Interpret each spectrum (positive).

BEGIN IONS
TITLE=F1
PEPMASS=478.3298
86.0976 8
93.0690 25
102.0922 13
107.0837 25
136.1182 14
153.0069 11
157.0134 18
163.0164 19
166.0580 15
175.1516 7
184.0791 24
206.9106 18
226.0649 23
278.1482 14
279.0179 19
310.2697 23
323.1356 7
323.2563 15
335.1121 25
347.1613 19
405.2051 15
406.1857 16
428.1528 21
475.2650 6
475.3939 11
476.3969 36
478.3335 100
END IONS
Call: Tentative composition C24H49NO6P+. Retention time: 725 s.

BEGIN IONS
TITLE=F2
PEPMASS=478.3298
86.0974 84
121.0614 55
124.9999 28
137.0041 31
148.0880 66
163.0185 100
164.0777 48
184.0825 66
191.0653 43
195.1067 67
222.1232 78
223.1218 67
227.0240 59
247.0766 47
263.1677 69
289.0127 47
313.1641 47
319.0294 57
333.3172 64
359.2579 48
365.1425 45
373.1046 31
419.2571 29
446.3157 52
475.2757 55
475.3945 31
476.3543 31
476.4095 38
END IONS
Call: Tentative composition C24H49NO6P+. Retention time: 726 s.

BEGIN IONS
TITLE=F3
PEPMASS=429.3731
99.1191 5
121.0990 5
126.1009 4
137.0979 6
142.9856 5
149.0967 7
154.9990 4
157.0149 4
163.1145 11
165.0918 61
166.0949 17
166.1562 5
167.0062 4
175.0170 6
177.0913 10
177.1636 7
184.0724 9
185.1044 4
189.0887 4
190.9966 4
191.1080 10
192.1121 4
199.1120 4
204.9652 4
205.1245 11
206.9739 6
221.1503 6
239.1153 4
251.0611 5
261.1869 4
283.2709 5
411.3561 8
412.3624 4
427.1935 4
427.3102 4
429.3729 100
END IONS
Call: Tentative formulas, best first: C29H49O2+ (33% of fragment height). Retention time: 727 s.

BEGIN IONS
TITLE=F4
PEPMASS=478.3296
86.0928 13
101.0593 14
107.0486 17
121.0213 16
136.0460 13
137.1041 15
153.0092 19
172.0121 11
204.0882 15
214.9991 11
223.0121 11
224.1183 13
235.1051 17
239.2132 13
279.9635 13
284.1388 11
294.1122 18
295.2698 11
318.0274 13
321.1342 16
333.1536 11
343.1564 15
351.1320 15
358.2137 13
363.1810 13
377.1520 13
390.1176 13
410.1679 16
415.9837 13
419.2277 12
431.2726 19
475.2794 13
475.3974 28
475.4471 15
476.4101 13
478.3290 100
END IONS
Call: Tentative composition C24H49NO6P+. A better scan would help confirm this. Retention time: 727 s.

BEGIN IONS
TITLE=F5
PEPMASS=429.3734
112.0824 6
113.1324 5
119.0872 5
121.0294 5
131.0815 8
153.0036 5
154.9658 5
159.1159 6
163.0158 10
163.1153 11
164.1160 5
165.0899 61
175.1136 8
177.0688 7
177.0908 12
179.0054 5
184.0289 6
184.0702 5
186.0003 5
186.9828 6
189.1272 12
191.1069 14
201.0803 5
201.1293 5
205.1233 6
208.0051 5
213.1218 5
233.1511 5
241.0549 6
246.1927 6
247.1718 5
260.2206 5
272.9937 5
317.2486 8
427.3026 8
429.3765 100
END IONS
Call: Assigned ions: 317.2486 C21H33O2+, 247.1718 C16H23O2+, 205.1233 C13H17O2+, 201.1293 C14H17O+, 175.1136 C12H15O+, 119.0872 C9H11+. Tentative composition C29H49O2+. Retention time: 728 s.

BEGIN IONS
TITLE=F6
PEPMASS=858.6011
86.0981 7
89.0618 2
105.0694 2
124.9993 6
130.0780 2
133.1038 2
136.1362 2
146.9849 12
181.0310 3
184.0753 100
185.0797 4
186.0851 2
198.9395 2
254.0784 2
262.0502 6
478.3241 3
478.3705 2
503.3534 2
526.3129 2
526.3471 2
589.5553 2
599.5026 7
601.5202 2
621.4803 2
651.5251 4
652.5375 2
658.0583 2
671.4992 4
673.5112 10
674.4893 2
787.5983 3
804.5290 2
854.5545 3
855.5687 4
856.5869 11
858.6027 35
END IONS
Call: Peaks explained: 262.0502 C9H13NO6P+, 184.0753 C5H15NO4P+, 146.9849 C4H4O4P+, 86.0981 C5H12N+. Likely the lipid PC 42:8 (C50H84NO8P, [M+H]+). Estimated probability 0.89. Retention time: 728 s.

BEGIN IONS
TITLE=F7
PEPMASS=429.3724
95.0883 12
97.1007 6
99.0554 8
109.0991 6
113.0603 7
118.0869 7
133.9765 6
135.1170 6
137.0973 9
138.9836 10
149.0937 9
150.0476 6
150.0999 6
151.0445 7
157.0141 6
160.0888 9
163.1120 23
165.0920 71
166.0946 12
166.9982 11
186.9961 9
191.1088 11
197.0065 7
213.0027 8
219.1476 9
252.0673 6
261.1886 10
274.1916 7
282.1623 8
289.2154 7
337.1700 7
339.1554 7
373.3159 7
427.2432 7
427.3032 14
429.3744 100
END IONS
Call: Tentative composition C29H49O2+. Retention time: 729 s.

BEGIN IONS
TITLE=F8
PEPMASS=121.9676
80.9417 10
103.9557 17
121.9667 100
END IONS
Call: Likely inorganic or metal-containing ion. A better scan would help confirm this. Estimated probability 0.74. Retention time: 732 s.

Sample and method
Source: Mus musculus
Mass spectrometer: maXis 4G
Extract: methanol
Setting: specific-pathogen-free
Dose: 10x dilution
Material: portal vein blood plasma
Study: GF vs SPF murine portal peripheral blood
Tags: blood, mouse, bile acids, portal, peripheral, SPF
